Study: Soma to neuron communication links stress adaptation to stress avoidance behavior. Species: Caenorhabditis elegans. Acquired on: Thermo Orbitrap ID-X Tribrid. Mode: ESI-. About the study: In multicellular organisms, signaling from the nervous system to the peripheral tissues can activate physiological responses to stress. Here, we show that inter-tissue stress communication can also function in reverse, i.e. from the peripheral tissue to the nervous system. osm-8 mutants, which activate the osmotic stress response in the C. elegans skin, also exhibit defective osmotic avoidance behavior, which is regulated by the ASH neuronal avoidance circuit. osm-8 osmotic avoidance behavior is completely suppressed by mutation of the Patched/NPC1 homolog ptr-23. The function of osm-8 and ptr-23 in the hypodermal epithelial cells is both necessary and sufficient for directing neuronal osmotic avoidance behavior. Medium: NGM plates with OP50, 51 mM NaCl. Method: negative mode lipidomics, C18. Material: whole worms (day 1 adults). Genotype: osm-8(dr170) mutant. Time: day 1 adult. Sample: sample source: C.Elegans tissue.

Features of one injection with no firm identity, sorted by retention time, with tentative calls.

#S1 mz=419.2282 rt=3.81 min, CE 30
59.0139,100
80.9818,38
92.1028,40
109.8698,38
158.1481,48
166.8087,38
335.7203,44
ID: Composition C20H35O9-; not identified further. A better scan would help confirm this. Some main peaks are unassigned, so the spectrum may be mixed. The spectrum may be mixed.

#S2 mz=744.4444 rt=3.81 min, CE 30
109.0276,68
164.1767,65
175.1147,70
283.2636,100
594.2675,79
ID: Best ion formula, uncertain: C38H67NO11P-. A better scan would help confirm this. The spectrum may be mixed.

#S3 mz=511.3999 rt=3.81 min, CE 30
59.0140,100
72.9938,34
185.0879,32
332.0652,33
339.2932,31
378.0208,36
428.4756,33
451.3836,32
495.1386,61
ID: Best ion formula, uncertain: C30H55O6-. A better scan would help confirm this. The spectrum may be mixed.

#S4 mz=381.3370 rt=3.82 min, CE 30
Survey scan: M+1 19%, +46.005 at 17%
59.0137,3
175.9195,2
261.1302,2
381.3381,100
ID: Composition C24H45O3-; not identified further. A better scan would help confirm this.

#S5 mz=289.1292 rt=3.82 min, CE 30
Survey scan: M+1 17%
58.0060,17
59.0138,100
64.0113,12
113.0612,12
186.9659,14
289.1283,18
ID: Composition C13H21O7-; not identified further. A better scan would help confirm this. (p = 0.95).
Fragment ions: m/z 289.1283 C13H21O7- precursor | m/z 113.0612 C6H9O2- | m/z 59.0138 C2H3O2-

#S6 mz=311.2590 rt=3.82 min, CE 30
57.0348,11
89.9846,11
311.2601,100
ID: Best ion formula, uncertain: C19H35O3-. A better scan would help confirm this. The spectrum may be mixed.

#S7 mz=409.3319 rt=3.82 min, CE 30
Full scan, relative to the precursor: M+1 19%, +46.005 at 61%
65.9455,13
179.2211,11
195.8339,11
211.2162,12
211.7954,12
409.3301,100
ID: Best ion formula, uncertain: C25H45O4-. A better scan would help confirm this.

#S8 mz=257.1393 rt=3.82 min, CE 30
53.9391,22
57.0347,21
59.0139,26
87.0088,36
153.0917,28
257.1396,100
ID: Best ion formula, uncertain: C13H21O5-. (p = 0.85) The spectrum may be mixed.
Fragment ions: m/z 257.1396 C13H21O5- precursor | m/z 153.0917 C9H13O2- | m/z 87.0088 C3H3O3- | m/z 59.0139 C2H3O2- | m/z 57.0347 C3H5O-

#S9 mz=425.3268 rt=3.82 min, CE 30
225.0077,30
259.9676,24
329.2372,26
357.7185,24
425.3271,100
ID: Best ion formula, uncertain: C25H45O5-. A better scan would help confirm this. The spectrum may be mixed.

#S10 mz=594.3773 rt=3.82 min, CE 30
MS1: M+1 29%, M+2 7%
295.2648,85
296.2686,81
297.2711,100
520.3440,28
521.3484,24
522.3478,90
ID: A weak lead: LPC 19:1, C27H54NO7P, [M+CH3COO]-. A better scan would help confirm this. (p = 0.54).
Fragment ions: m/z 295.2648 C19H35O2-

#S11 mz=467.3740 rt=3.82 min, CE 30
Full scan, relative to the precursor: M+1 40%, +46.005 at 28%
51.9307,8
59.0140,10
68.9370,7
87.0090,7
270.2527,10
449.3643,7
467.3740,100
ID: Best ion formula, uncertain: C28H51O5-. A better scan would help confirm this.

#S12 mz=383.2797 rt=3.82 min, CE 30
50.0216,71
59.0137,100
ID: Best ion formula, uncertain: C22H39O5-. A better scan would help confirm this. (p = 0.82) The spectrum may be mixed.
Fragment ions: m/z 59.0137 C2H3O2-

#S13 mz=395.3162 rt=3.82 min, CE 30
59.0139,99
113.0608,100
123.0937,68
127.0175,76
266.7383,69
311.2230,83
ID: Best ion formula, uncertain: C24H43O4-. (p = 0.86) The spectrum may be mixed.
Fragment ions: m/z 311.2230 C18H31O4- loss of C6H12 | m/z 113.0608 C6H9O2- | m/z 59.0139 C2H3O2-

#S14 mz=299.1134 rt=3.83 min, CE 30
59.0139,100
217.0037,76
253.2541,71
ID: Best ion formula, uncertain: C14H19O7-. A better scan would help confirm this. The spectrum may be mixed.

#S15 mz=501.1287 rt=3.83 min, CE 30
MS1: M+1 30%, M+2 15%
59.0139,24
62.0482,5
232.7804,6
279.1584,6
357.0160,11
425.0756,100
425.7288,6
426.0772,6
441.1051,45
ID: Best ion formula, uncertain: C22H22ClN6O6-. Another ion of the same compound would help confirm this.

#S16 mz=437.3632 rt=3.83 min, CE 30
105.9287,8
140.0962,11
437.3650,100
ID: Best ion formula, uncertain: C27H49O4-. A better scan would help confirm this. The spectrum may be mixed.

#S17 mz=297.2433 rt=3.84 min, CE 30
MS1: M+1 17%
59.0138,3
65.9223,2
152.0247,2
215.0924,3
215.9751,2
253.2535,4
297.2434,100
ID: Composition C18H33O3-; not identified further. A better scan would help confirm this.

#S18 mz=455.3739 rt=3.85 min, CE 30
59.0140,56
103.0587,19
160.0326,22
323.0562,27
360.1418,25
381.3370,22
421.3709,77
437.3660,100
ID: Best ion formula, uncertain: C27H51O5-. A better scan would help confirm this. The spectrum may be mixed.

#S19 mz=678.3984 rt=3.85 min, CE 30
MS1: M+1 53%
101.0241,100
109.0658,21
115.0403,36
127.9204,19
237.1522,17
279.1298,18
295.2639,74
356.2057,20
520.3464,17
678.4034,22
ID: Unknown.
